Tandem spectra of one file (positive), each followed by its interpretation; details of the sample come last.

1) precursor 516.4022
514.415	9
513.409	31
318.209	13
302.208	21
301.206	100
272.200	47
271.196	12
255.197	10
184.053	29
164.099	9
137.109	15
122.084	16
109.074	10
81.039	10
No annotation. RT = 418 s

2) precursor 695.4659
695.465	22	precursor
693.541	7
693.490	8
600.509	13	C39H68O4+•
599.498	31
598.491	59
597.487	100	C39H65O4+ (loss of H3PO4)
542.463	7
541.459	13	C36H61O3+ (loss of C3H7O5P)
523.448	9
337.267	13
263.224	10
261.210	9
154.989	7	C6H4O3P+
Tentative composition C39H68O8P+. (p = 0.60). RT = 416 s

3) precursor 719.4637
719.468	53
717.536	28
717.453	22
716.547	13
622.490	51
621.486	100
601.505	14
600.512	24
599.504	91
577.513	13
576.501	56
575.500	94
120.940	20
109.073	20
Losses from the precursor: H3PO4 to 621.486. RT = 412 s

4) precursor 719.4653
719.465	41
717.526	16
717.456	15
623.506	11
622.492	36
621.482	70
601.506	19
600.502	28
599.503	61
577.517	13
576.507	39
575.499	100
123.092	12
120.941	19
Ion formula C39H69NaO8P+; adduct and structure open. A better scan would help confirm this. RT = 415 s

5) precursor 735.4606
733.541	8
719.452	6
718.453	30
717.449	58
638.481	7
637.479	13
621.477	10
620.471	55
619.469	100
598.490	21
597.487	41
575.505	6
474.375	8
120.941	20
Tentative composition C39H69NaO9P+. A better scan would help confirm this. RT = 418 s

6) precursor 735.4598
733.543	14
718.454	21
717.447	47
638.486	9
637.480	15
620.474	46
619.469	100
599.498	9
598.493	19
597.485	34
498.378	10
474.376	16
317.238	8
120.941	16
Tentative composition C39H69NaO9P+. A better scan would help confirm this. RT = 417 s

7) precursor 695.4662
695.462	19	precursor
600.504	5
599.496	22
598.492	47
597.487	100	C39H65O4+ (loss of H3PO4)
575.502	5	C37H67O4+ (loss of C2HO4P)
542.462	5
541.464	13	C36H61O3+ (loss of C3H7O5P)
523.449	9
337.264	7
317.233	4	C17H33O5+
263.222	5	C14H31O4+
261.207	6	C14H29O4+
161.111	4
Tentative composition C39H68O8P+. (p = 0.60). RT = 419 s

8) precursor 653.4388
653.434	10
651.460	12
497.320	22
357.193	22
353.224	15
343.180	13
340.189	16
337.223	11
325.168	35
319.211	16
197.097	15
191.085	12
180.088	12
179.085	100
Formula candidates: C35H61N2O9+ 0.18. RT = 403 s

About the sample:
Source: Tricholoma pardinum
MS platform: impact HD
Material: mushroom fruiting body tissue
Setting: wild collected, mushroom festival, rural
Extract: methanol
Study: Mount Pisgah Mushrooms 2019 Samples
Accession: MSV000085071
